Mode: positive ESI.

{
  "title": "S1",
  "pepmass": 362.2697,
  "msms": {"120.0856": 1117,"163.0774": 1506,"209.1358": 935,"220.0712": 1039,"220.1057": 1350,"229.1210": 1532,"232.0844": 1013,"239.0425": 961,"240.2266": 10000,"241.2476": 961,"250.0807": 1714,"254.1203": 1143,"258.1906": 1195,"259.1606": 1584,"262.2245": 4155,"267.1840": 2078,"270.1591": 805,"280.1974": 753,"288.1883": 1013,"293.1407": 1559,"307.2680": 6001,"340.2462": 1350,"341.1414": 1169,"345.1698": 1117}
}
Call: Ion formula probably C22H36NO3+. This scan alone may not settle the call. Much of the strong signal is not assigned to this ion. It comes off at 4.6 min.

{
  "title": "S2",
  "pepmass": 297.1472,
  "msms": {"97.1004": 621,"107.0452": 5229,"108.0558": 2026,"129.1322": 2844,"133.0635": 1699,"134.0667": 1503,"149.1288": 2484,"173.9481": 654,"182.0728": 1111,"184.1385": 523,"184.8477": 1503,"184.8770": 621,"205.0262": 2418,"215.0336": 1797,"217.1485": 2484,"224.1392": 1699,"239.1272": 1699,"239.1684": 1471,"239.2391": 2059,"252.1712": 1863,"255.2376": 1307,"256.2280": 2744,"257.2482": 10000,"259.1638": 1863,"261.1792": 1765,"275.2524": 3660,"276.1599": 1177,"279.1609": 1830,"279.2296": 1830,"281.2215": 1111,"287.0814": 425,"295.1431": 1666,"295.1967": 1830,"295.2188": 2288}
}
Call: Composition C19H21O3+; not identified further. This scan alone may not settle the call. Much of the strong signal is not assigned to this ion. It comes off at 4.4 min.

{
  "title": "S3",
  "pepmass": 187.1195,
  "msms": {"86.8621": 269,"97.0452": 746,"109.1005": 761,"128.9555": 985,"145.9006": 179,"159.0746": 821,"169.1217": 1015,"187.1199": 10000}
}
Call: Ion formula probably C10H16N2Na+. Another ion of the same compound would help confirm this. It comes off at 4.3 min.

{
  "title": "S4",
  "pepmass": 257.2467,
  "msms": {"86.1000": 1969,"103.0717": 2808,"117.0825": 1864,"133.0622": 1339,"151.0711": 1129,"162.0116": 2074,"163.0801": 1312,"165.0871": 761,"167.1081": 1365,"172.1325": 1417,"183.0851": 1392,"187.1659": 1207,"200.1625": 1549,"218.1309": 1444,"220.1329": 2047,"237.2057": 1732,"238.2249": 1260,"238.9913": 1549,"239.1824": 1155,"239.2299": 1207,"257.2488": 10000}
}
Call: Ion formula probably C16H33O2+. This scan alone may not settle the call. Much of the strong signal is not assigned to this ion. It comes off at 2.3 min.

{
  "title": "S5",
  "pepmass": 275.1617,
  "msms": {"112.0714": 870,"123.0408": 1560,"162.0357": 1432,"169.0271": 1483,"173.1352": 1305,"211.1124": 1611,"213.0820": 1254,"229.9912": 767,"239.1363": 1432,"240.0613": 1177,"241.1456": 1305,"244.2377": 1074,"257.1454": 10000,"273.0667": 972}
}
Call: Ion formula probably C12H23N2O5+. This scan alone may not settle the call. Much of the strong signal is not assigned to this ion. It comes off at 2.0 min.

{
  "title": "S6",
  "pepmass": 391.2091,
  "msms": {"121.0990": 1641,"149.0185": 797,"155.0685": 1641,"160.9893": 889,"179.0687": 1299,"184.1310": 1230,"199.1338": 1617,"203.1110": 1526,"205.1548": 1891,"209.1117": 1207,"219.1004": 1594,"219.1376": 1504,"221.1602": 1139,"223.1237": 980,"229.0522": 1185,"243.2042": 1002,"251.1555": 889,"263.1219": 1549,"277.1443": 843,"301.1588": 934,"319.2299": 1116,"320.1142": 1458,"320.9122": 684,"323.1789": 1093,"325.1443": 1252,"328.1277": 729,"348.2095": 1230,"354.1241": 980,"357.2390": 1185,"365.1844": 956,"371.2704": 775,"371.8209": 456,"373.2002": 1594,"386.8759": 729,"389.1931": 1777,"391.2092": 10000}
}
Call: Ion formula probably C20H32NaO6+. It comes off at 4.0 min.

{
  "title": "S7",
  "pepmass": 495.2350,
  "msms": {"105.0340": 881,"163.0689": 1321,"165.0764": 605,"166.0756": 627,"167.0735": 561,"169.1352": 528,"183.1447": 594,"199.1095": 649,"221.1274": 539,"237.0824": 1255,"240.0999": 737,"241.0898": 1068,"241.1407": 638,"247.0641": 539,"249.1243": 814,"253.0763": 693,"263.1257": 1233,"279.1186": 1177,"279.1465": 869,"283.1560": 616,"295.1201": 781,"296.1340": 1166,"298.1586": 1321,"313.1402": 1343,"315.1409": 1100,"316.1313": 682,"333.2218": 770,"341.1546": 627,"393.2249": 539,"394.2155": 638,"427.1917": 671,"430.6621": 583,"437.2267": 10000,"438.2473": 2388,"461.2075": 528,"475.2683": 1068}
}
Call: Ion formula probably C27H36NaO7+. It comes off at 2.7 min.
Peak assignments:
  105.0340: C7H5O+
  165.0764: C6H13O5+
  199.1095: C12H16NaO+
  241.1407: C11H22NaO4+
  249.1243: C16H18NaO+
  279.1186: C13H20NaO5+
  313.1402: C17H22NaO4+
  333.2218: C24H29O+
  437.2267: C25H34NaO5+ (C2H2O2 lost)

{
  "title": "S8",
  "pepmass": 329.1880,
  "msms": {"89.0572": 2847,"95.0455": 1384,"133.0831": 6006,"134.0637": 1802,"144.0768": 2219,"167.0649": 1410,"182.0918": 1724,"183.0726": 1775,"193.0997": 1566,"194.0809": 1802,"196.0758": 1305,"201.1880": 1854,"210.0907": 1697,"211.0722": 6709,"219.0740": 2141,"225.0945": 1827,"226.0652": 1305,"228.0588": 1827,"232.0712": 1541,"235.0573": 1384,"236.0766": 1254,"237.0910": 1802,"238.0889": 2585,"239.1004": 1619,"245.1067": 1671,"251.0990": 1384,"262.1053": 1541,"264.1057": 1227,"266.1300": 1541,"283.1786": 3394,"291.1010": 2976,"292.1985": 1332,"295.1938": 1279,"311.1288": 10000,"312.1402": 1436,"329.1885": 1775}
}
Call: Ion formula probably C19H25N2O3+. This scan alone may not settle the call. Much of the strong signal is not assigned to this ion. It comes off at 3.0 min.

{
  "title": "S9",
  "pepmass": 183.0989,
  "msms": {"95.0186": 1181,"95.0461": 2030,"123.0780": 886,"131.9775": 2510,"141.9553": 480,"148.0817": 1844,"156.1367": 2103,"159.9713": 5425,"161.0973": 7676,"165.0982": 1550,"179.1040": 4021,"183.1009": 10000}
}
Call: Likely inorganic or metal-containing ion. This scan alone may not settle the call. It comes off at 3.4 min.

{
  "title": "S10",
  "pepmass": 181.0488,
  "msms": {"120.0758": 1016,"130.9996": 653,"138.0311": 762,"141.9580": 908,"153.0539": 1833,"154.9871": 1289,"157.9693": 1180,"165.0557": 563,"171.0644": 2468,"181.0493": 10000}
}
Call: Ion formula probably C9H9O4+. May be an in-source fragment. It comes off at 3.3 min.

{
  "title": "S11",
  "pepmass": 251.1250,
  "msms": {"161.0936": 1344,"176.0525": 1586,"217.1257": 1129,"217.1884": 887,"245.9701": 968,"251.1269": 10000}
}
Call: Ion formula probably C12H20NaO4+. It comes off at 4.6 min.

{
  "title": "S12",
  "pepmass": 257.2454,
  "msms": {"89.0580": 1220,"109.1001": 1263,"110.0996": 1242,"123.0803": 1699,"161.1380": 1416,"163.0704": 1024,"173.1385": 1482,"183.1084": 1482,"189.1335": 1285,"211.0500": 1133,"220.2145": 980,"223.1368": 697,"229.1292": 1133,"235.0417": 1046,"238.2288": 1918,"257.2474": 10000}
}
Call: Ion formula probably C16H33O2+. This scan alone may not settle the call. It comes off at 3.2 min.

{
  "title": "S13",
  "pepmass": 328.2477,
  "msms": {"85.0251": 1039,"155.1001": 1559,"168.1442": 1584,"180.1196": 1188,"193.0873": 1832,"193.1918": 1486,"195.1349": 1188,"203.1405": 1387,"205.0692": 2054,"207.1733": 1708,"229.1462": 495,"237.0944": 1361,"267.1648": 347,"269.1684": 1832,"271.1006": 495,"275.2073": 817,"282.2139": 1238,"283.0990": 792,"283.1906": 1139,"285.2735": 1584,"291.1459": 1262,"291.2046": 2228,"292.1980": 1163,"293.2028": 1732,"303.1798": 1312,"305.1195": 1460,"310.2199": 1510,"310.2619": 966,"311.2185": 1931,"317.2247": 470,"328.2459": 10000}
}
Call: Ion formula probably C18H34NO4+. This scan alone may not settle the call. Much of the strong signal is not assigned to this ion. It comes off at 4.5 min.

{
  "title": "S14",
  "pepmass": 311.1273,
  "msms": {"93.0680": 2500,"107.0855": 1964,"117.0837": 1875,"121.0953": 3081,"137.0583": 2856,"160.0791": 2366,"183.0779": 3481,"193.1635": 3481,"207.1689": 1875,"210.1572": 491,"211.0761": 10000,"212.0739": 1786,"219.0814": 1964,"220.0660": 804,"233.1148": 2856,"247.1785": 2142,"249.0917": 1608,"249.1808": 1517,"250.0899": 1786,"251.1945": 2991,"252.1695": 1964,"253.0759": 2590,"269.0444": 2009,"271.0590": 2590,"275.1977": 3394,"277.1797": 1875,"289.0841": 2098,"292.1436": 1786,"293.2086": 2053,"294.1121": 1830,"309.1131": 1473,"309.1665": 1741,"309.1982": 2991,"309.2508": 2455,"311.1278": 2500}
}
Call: Ion formula probably C19H19O4+. Much of the strong signal is not assigned to this ion. It comes off at 3.9 min.

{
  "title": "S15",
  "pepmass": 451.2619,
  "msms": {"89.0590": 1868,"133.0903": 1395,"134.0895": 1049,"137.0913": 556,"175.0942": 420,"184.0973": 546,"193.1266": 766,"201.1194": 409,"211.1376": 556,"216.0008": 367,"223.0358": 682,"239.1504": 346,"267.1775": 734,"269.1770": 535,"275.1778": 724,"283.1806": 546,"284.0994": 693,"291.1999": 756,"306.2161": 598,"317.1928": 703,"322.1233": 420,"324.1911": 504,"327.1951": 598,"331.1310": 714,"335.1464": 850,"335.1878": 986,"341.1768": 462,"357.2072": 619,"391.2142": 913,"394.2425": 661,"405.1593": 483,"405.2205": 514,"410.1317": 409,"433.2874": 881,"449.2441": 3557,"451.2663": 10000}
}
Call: Neutral losses: C2H6O to 405.2205. Fragments with one fitting formula: 89.0590 C4H9O2+. Possible markers: 89.0590 (polyethylene glycol unit). No confident formula. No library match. It comes off at 3.7 min.

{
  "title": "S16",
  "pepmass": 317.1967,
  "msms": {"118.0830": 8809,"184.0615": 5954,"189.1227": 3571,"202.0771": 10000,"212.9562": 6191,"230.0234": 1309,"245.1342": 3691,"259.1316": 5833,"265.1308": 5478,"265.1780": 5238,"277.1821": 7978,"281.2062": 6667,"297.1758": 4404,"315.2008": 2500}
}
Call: Ion formula probably C16H29O6+. This scan alone may not settle the call. Much of the strong signal is not assigned to this ion. It comes off at 4.6 min.

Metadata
Species: Homo sapiens
Acquired on: maXis
Preparation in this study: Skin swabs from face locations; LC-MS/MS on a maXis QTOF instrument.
This injection: time: end of washout, week 4; treatment: no cleanser (washout, water only); material: facial skin swab
Data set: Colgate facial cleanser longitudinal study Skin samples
Keywords: Facial cleanser, skin, temporal
